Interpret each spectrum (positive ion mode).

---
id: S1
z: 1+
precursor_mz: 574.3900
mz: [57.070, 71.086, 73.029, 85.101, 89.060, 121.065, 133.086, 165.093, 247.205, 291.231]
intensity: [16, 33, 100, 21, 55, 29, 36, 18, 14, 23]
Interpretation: [M+NH4]+ of C30H52O9; a weak lead is CCCCCCCCCc1ccc(OCCOCCOCCOCCOCCOCCOCCC(=O)O)cc1 or something close to it. Estimated probability 0.52. Observed at 330 s.
Structure candidates for C30H52O9 [M+NH4]+, most likely first: CCCCCCCCCc1ccc(OCCOCCOCCOCCOCCOCCOCCC(=O)O)cc1 0.21; CCCCCCCCCc1ccc(OCCOCCOCCOCCOCCOCCOCCOC=O)cc1 (in silico) 0.05; other 0.74
Peak formulas, by exact mass: m/z 57.070 C4H9+; m/z 71.086 C5H11+; m/z 73.029 C3H5O2+; m/z 85.101 C6H13+; m/z 89.060 C4H9O2+; m/z 121.065 C8H9O+; m/z 133.086 C6H13O3+; m/z 247.205 C17H27O+; m/z 291.231 C19H31O2+

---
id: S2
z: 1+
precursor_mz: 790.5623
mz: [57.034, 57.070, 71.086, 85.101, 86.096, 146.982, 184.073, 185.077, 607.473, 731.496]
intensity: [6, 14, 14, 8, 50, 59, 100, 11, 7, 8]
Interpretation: Ion formula probably C44H82NNaO7P+. This ion alone may not settle the call. Estimated probability 0.78. Observed at 341 s.
Peak formulas, by exact mass: m/z 57.034 C3H5O+; m/z 57.070 C4H9+; m/z 71.086 C5H11+; m/z 85.101 C6H13+; m/z 86.096 C5H12N+; m/z 146.982 C2H5NaO4P+; m/z 731.496 C41H73NaO7P+ (C3H9N lost)

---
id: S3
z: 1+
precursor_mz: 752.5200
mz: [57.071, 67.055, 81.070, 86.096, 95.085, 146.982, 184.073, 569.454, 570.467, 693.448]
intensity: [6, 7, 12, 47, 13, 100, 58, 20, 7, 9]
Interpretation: Tentatively the lipid PC 32:2 (C40H76NO8P, [M+Na]+). Estimated probability 0.53. Observed at 348 s.
Peak formulas, by exact mass: m/z 57.071 C4H9+; m/z 67.055 C5H7+; m/z 81.070 C6H9+; m/z 86.096 C5H12N+; m/z 95.085 C7H11+; m/z 146.982 C2H5NaO4P+; m/z 693.448 C37H67NaO8P+ (C3H9N lost)

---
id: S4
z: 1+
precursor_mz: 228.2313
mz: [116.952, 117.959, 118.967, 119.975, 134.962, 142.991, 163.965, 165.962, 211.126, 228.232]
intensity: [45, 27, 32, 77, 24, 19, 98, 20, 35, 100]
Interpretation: Composition C14H30NO+; not identified further. A better scan would help confirm this. Some main peaks are unassigned, so the spectrum may be mixed. Observed at 337 s.

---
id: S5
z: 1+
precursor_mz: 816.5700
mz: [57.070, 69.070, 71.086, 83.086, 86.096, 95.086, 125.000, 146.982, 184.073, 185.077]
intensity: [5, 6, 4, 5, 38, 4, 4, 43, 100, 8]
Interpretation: Likely the lipid PC 36:3;O2 (C44H82NO10P, [M+H]+). Estimated probability 0.81. Observed at 349 s.
Peak formulas, by exact mass: m/z 57.070 C4H9+; m/z 69.070 C5H9+; m/z 83.086 C6H11+; m/z 86.096 C5H12N+; m/z 184.073 C5H15NO4P+

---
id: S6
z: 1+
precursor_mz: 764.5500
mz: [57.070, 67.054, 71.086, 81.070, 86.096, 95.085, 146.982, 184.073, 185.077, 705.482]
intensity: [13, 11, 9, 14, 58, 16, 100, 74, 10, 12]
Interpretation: Tentatively the lipid PC O-34:3 (C42H80NO7P, [M+Na]+). Estimated probability 0.85. Observed at 341 s.
Peak formulas, by exact mass: m/z 57.070 C4H9+; m/z 67.054 C5H7+; m/z 71.086 C5H11+; m/z 81.070 C6H9+; m/z 86.096 C5H12N+; m/z 95.085 C7H11+; m/z 146.982 C2H5NaO4P+; m/z 705.482 C39H71NaO7P+ (C3H9N lost)

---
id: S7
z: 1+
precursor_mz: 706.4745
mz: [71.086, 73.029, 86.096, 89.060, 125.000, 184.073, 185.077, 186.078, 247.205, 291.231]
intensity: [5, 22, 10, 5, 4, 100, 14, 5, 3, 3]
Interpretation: No confident match or formula. Observed at 328 s.

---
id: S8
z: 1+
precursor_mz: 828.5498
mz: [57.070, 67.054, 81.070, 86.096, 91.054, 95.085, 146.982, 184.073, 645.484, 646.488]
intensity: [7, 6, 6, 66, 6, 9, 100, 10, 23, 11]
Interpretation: Likely formula C46H80NO8P ([M+Na]+, ion C46H80NNaO8P+). Estimated probability 0.83. Observed at 363 s.
Peak formulas, by exact mass: m/z 57.070 C4H9+; m/z 67.054 C5H7+; m/z 81.070 C6H9+; m/z 86.096 C5H12N+; m/z 91.054 C7H7+; m/z 95.085 C7H11+; m/z 146.982 C2H5NaO4P+

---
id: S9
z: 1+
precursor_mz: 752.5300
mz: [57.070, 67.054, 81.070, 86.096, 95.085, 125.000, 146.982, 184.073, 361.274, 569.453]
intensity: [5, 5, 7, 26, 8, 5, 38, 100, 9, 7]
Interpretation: Likely the lipid PC 34:5 (C42H74NO8P, [M+H]+). A better scan would help confirm this. Estimated probability 0.77. Observed at 339 s.
Peak formulas, by exact mass: m/z 57.070 C4H9+; m/z 67.054 C5H7+; m/z 81.070 C6H9+; m/z 86.096 C5H12N+; m/z 95.085 C7H11+; m/z 125.000 C2H6O4P+; m/z 184.073 C5H15NO4P+; m/z 361.274 C23H37O3+

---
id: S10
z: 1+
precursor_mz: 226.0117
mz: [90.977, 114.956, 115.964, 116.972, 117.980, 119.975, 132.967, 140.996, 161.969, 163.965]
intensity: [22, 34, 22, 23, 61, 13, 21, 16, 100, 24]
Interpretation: Reads as inorganic or metal-containing ion. Estimated probability 0.80. Observed at 356 s.

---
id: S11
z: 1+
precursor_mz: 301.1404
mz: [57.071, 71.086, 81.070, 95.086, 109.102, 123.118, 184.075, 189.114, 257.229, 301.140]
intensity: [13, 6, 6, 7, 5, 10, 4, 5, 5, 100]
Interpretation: Unknown. Observed at 319 s.

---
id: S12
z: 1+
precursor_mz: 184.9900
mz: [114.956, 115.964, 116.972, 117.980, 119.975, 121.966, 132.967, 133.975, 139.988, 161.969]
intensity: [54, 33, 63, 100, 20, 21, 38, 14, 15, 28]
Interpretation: Reads as inorganic or metal-containing ion. Estimated probability 0.80. Observed at 346 s.

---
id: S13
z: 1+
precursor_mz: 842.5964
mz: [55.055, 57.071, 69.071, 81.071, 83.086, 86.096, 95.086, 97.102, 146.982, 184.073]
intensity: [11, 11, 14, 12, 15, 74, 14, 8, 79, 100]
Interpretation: Tentatively the lipid PC 38:4;O2 (C46H84NO10P, [M+H]+). Estimated probability 0.56. Observed at 352 s.
Peak formulas, by exact mass: m/z 55.055 C4H7+; m/z 57.071 C4H9+; m/z 69.071 C5H9+; m/z 81.071 C6H9+; m/z 83.086 C6H11+; m/z 86.096 C5H12N+; m/z 95.086 C7H11+; m/z 97.102 C7H13+; m/z 184.073 C5H15NO4P+

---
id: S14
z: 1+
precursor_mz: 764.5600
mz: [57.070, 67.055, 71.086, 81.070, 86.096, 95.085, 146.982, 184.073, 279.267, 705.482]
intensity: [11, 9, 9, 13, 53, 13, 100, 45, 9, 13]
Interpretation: Tentatively the lipid PC O-34:3 (C42H80NO7P, [M+Na]+). Estimated probability 0.85. Observed at 351 s.
Peak formulas, by exact mass: m/z 57.070 C4H9+; m/z 67.055 C5H7+; m/z 71.086 C5H11+; m/z 81.070 C6H9+; m/z 86.096 C5H12N+; m/z 95.085 C7H11+; m/z 146.982 C2H5NaO4P+; m/z 705.482 C39H71NaO7P+ (C3H9N lost)

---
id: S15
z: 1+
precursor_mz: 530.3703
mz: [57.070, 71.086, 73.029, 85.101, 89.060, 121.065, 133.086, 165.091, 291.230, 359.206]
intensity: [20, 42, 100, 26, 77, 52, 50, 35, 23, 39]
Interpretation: [M+NH4]+ of C28H48O8; a weak lead is CCCCCCCCc1ccc(OCCOCCOCCOCCOCCOCCOCC=O)cc1 or something close to it. Estimated probability 0.51. Observed at 330 s.
Peak formulas, by exact mass: m/z 57.070 C4H9+; m/z 71.086 C5H11+; m/z 73.029 C3H5O2+; m/z 85.101 C6H13+; m/z 121.065 C8H9O+; m/z 165.091 C10H13O2+; m/z 291.230 C19H31O2+; m/z 359.206 C18H31O7+

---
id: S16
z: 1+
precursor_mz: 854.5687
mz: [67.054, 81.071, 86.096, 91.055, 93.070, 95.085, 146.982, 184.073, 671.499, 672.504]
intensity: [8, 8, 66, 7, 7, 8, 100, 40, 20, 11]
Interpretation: Likely formula C48H82NO8P ([M+Na]+, ion C48H82NNaO8P+). A better scan would help confirm this. Estimated probability 0.87. Observed at 350 s.
Peak formulas, by exact mass: m/z 67.054 C5H7+; m/z 81.071 C6H9+; m/z 86.096 C5H12N+; m/z 91.055 C7H7+; m/z 93.070 C7H9+; m/z 95.085 C7H11+; m/z 146.982 C2H5NaO4P+

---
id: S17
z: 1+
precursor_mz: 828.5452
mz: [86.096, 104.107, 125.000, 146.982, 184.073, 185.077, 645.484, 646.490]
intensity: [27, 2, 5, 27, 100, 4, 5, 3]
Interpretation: Likely the lipid PC 40:9 (C48H78NO8P, [M+H]+). Estimated probability 0.84. Observed at 322 s.
Peak formulas, by exact mass: m/z 86.096 C5H12N+; m/z 125.000 C2H6O4P+; m/z 184.073 C5H15NO4P+

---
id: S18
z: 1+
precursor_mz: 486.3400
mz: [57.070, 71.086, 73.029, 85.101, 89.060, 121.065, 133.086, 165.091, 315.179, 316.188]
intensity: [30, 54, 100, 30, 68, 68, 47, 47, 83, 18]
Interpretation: Likely formula C26H44O7 ([M+NH4]+, ion C26H48NO7+). Estimated probability 0.80. Observed at 331 s.
Peak formulas, by exact mass: m/z 57.070 C4H9+; m/z 71.086 C5H11+; m/z 73.029 C3H5O2+; m/z 85.101 C6H13+; m/z 121.065 C8H9O+; m/z 165.091 C10H13O2+; m/z 315.179 C16H27O6+

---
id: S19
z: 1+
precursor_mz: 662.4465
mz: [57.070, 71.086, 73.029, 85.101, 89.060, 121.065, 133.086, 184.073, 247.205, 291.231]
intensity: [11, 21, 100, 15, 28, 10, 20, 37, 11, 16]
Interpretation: Unassigned. Observed at 328 s.

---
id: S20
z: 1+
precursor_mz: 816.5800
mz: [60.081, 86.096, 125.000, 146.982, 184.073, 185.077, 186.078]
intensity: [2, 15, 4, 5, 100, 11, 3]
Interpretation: Likely the lipid PC 36:3;O2 (C44H82NO10P, [M+H]+). Estimated probability 0.82. Observed at 338 s.
Peak formulas, by exact mass: m/z 86.096 C5H12N+; m/z 125.000 C2H6O4P+; m/z 184.073 C5H15NO4P+

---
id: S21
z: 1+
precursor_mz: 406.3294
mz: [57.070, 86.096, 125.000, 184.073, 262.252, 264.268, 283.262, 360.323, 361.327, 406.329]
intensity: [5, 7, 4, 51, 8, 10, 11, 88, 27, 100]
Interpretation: Precursor loses CH2O2 to 360.323. Observed at 342 s.

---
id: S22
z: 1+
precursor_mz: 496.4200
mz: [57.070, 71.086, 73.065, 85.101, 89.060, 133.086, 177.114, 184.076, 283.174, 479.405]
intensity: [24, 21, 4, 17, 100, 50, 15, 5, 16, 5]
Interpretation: [M+NH4]+ of C26H54O7; a weak lead is 3,6,9,12,15,18-Hexaoxadotriacontan-1-ol, CCCCCCCCCCCCCCOCCOCCOCCOCCOCCOCCO or something close to it. Likely class: Organooxygen compounds. Estimated probability 0.58. Observed at 338 s.
Structure candidates for C26H54O7 [M+NH4]+, most likely first: 3,6,9,12,15,18-Hexaoxadotriacontan-1-ol, CCCCCCCCCCCCCCOCCOCCOCCOCCOCCOCCO 0.58; other 0.42
Peak formulas, by exact mass: m/z 57.070 C4H9+; m/z 71.086 C5H11+; m/z 73.065 C4H9O+; m/z 85.101 C6H13+; m/z 283.174 C12H27O7+

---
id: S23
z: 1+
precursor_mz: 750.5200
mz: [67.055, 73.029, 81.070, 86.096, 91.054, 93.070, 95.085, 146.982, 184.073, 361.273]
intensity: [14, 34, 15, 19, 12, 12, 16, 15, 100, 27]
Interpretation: Unknown. Observed at 329 s.

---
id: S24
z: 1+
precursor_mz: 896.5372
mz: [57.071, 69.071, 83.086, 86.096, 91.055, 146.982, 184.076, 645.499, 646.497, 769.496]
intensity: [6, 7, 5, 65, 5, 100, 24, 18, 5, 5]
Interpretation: Not annotated. Observed at 349 s.

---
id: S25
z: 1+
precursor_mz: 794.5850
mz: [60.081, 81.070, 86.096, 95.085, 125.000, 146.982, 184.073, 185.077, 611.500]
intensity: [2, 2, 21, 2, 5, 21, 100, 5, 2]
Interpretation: Tentatively the lipid PC O-34:1;O3 (C42H84NO10P, [M+H]+). Estimated probability 0.67. Observed at 341 s.
Peak formulas, by exact mass: m/z 86.096 C5H12N+; m/z 125.000 C2H6O4P+; m/z 184.073 C5H15NO4P+

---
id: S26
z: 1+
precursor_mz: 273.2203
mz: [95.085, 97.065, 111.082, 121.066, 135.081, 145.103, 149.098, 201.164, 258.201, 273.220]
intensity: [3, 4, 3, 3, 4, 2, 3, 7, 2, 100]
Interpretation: Likely formula C19H28O ([M+H]+, ion C19H29O+). Estimated probability 0.89. Observed at 337 s.
Peak formulas, by exact mass: m/z 95.085 C7H11+; m/z 97.065 C6H9O+; m/z 111.082 C7H11O+; m/z 121.066 C8H9O+; m/z 135.081 C9H11O+; m/z 145.103 C11H13+; m/z 149.098 C10H13O+; m/z 201.164 C15H21+ (C4H8O lost); m/z 273.220 C19H29O+ (precursor)

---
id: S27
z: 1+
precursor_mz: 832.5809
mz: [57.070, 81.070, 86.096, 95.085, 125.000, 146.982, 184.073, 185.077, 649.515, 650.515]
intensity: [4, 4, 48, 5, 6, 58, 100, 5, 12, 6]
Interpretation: Ion formula probably C46H84NNaO8P+. Estimated probability 0.81. Observed at 361 s.
Peak formulas, by exact mass: m/z 86.096 C5H12N+; m/z 95.085 C7H11+; m/z 146.982 C2H5NaO4P+

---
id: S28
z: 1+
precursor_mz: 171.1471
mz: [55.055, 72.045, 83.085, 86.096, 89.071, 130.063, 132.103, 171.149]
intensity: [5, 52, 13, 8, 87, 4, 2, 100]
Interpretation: Tentatively 3-Cyclohexyl-1,1-dimethylurea, CN(C)C(=O)NC1CCCCC1 (C9H18N2O, [M+H]+). Estimated probability 0.66. Observed at 344 s.
Structure candidates for C9H18N2O [M+H]+, most likely first: 3-Cyclohexyl-1,1-dimethylurea, CN(C)C(=O)NC1CCCCC1 0.66; other 0.34
Peak formulas, by exact mass: m/z 55.055 C4H7+; m/z 72.045 C3H6NO+ (C6H13N lost); m/z 83.085 C6H11+ (C3H8N2O lost); m/z 86.096 C5H12N+ (C4H7NO lost); m/z 89.071 C3H9N2O+ (C6H10 lost); m/z 171.149 C9H19N2O+ (precursor)

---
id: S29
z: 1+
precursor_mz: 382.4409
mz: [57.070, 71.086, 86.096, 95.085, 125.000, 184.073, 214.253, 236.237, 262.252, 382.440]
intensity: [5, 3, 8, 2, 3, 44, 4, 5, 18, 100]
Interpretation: Not annotated. Observed at 330 s.

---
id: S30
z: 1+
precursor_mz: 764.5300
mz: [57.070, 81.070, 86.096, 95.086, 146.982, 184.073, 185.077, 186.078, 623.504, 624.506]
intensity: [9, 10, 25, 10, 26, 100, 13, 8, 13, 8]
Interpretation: Ion formula probably C43H75NO8P+. A better scan would help confirm this. Estimated probability 0.66. Observed at 321 s.
Peak formulas, by exact mass: m/z 57.070 C4H9+; m/z 81.070 C6H9+; m/z 86.096 C5H12N+; m/z 95.086 C7H11+; m/z 184.073 C5H15NO4P+; m/z 623.504 C41H67O4+; m/z 624.506 C37H71NO4P+

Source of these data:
Acquired on: Q Exactive
Study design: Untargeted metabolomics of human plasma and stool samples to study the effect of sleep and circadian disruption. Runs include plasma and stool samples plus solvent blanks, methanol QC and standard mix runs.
Method: C18 RP-UHPLC, positive mode, Q Exactive
Run type: blank
Dataset: ONR HumanStudy
MassIVE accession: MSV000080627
